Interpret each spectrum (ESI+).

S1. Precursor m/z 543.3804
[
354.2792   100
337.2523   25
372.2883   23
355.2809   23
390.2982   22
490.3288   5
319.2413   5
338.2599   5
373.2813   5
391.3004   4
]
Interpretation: Formula candidates: C32H51N2O5+ (score 0.11, explains 92%). Eluted at 1284 s.

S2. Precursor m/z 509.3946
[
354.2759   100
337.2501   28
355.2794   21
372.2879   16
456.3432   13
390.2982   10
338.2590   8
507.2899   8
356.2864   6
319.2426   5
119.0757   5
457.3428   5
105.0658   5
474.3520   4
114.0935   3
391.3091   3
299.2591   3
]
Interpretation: Formula candidates: C29H53N2O5+ (score 0.24, explains 78%). Eluted at 1288 s.

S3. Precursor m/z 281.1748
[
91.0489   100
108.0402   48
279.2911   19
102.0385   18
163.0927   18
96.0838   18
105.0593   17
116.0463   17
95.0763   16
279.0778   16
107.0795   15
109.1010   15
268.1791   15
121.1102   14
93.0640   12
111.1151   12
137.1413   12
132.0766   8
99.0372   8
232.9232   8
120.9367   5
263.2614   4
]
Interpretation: Fragments with one fitting formula: 111.1151 C8H15+, 107.0795 C3H11N2O2+. Eluted at 1289 s.

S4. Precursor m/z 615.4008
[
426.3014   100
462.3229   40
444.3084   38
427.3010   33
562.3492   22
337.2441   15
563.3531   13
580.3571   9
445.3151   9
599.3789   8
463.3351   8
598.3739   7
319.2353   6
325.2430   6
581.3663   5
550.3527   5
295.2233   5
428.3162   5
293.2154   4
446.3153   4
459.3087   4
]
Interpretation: Formula candidates: C35H55N2O7+ (score 0.26, explains 97%). Eluted at 1291 s.

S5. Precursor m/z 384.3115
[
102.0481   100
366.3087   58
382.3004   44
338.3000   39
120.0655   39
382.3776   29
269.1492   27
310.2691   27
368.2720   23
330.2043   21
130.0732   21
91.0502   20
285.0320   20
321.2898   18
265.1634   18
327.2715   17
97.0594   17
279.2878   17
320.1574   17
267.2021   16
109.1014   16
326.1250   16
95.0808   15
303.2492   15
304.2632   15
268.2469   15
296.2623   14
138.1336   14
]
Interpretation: Ion formula probably C22H42NO4+. This scan alone may not settle the call. Much of the strong signal is not assigned to this ion. Eluted at 1296 s.

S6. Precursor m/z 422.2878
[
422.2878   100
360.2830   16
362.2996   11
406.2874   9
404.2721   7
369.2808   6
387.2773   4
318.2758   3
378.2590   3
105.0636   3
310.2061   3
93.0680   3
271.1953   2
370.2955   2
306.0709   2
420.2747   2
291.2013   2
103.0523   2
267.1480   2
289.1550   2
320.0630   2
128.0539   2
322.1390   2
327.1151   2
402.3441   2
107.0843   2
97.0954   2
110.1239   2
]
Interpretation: Precursor loses H2O to 404.2721. Fragments with one fitting formula: 105.0636 C3H9N2O2+. Eluted at 1297 s.

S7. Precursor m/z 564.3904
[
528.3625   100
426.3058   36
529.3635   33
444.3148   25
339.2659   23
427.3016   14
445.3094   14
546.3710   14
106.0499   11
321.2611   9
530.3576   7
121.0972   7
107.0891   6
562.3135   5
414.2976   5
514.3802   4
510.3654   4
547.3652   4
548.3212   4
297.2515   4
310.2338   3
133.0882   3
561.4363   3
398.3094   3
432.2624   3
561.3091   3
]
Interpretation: Ion formula probably C32H54NO7+. (p = 0.62). Eluted at 1302 s.
Peak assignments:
546.3710 C32H52NO6+ (H2O lost)
528.3625 C32H50NO5+ (2 H2O lost)
427.3016 C24H43O6+
414.2976 C26H40NO3+
339.2659 C24H35O+
321.2611 C17H37O5+
106.0499 C3H8NO3+

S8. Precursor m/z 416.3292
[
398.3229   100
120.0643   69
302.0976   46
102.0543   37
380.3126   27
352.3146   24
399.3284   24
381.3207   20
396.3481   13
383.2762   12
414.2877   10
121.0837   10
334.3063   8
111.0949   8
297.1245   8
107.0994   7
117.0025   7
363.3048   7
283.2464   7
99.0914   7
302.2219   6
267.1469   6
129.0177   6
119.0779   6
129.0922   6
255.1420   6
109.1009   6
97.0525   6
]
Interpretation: Precursor loses CH2O2 + H2O to 352.3146. Fragments with one fitting formula: 129.0922 C7H13O2+, 121.0837 C5H13O3+, 120.0643 C4H10NO3+, 102.0543 C4H8NO2+, 99.0914 C5H11N2+. Eluted at 1310 s.

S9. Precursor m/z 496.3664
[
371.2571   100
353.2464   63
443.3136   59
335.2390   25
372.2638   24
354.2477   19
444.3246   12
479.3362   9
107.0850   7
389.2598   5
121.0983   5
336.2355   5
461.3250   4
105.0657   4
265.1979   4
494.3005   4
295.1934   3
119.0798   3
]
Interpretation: Likely formula C28H46O6 ([M+NH4]+, ion C28H50NO6+). Much of the strong signal is not assigned to this ion. Eluted at 1313 s.

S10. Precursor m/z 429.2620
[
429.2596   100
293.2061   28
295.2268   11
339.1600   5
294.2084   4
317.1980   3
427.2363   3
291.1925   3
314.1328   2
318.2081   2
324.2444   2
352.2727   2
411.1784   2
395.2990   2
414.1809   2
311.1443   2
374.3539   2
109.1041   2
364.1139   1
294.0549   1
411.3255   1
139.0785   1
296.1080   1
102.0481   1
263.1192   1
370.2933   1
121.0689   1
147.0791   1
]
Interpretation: Ion formula probably C24H38NaO5+. (p = 0.60). Eluted at 1315 s.
Peak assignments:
429.2596 precursor
295.2268 C18H31O3+
293.2061 C16H30NaO3+

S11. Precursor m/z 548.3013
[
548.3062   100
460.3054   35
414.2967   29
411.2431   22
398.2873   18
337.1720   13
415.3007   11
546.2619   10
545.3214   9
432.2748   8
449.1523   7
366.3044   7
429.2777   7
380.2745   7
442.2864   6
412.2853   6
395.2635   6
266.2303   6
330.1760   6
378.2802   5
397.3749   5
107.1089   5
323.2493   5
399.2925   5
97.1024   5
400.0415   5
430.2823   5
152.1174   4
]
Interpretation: Fragments with one fitting formula: 97.1024 C7H13+. Formula candidates: C26H47NO9P+ (score 0.15, explains 79%). Eluted at 1318 s.

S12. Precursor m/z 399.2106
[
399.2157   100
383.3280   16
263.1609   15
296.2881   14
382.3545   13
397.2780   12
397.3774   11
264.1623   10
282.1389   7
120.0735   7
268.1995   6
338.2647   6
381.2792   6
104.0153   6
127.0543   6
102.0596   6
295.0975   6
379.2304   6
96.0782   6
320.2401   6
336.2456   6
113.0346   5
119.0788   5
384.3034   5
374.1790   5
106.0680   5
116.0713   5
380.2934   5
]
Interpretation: Fragments with one fitting formula: 116.0713 C5H10NO2+. Eluted at 1318 s.

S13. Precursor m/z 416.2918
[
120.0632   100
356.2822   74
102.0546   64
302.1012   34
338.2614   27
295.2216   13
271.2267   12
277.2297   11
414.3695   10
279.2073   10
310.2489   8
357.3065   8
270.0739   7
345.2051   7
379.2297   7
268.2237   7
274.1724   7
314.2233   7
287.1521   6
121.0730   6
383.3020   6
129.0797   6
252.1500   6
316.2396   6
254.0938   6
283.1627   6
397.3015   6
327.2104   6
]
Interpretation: Fragments with one fitting formula: 120.0632 C4H10NO3+, 102.0546 C4H8NO2+. Formula candidates: C24H38N3O3+ (score 0.10, explains 72%). Eluted at 1320 s.

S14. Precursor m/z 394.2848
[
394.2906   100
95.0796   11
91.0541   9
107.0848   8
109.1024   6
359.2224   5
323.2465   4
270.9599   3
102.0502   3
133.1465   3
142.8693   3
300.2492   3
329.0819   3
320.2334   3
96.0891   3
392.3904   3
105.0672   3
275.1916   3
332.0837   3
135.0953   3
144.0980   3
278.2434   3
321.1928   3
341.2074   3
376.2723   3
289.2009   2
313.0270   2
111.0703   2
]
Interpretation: Precursor loses H2O to 376.2723. Fragments with one fitting formula: 109.1024 C8H13+. Eluted at 1321 s.

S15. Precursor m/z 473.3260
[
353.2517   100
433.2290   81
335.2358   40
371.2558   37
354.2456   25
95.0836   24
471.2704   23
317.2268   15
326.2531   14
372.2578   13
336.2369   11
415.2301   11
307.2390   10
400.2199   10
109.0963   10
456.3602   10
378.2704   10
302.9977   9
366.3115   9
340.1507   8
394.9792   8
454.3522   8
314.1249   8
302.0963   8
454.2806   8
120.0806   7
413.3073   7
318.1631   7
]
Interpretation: Ion formula probably C29H45O5+. Much of the strong signal is not assigned to this ion. Eluted at 1330 s.

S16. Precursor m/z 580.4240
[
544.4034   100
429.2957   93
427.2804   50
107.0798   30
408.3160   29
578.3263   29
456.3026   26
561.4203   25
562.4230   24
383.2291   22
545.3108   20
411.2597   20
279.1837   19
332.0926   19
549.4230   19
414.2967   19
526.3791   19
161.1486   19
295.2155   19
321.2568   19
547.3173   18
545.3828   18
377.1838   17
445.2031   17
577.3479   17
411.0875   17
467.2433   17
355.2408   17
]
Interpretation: Precursor loses H2O + NH3 to 545.3828, 2 H2O to 544.4034. Eluted at 1333 s.

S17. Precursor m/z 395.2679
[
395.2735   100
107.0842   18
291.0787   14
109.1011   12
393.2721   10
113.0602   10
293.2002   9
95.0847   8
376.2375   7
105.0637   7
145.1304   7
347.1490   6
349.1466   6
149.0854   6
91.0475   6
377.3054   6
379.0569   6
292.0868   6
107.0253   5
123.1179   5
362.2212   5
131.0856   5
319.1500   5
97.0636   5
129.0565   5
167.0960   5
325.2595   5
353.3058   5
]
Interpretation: Fragments with one fitting formula: 123.1179 C9H15+, 105.0637 C3H9N2O2+. Eluted at 1333 s.

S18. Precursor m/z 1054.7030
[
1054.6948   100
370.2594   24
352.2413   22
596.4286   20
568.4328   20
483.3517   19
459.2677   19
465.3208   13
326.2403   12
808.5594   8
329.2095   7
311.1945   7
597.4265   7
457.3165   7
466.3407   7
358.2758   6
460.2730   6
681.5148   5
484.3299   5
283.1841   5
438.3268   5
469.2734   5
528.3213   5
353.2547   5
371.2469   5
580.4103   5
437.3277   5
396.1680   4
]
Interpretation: Ion formula probably C53H96N7O14+. (p = 0.63). Eluted at 1339 s.
Ranked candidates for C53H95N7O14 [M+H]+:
CCC(C)CCCCCCCCC(O)CC(=O)NC(CCC(=O)O)C(=O)NC(CC(C)C)C(=O)NC(CC(C)C)C(=O)NC(C(=O)NC(CC(=O)O)C(=O)NC(CC(C)C)C(=O)NC(CC(C)C)C(=O)O)C(C)C: 0.14
Gageostatin B, CCC(C)CC(C)CCCCCC(O)CC(=O)NC(CCC(=O)O)C(=O)NC(CC(C)C)C(=O)NC(CC(C)C)C(=O)NC(C(=O)NC(CC(=O)O)C(=O)NC(CC(C)C)C(=O)NC(CC(C)C)C(=O)O)C(C)C: 0.10
CC(C)CCCCCCCCCC(O)CC(=O)NC(CCC(=O)O)C(=O)NC(CC(C)C)C(=O)NC(CC(C)C)C(=O)NC(C(=O)NC(CC(=O)O)C(=O)NC(CC(C)C)C(=O)NC(CC(C)C)C(=O)O)C(C)C: 0.09
none of these: 0.67

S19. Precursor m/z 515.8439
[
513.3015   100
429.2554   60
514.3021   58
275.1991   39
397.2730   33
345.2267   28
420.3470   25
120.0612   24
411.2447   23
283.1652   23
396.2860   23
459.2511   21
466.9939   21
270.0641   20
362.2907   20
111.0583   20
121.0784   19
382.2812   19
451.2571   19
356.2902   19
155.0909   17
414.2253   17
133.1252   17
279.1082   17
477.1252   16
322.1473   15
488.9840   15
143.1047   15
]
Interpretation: Not annotated. Eluted at 1346 s.

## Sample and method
Source: Bacteria (unidentified marine isolate)
MS platform: micrOTOF-Q II
Preparation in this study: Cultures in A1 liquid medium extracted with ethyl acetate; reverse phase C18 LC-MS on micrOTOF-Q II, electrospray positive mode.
This injection: medium: A1 liquid medium; material: bacterial culture extract; extract: ethyl acetate; insecticidal activity class: C; method: C18 reverse phase, ESI positive, micrOTOF-Q II
Project: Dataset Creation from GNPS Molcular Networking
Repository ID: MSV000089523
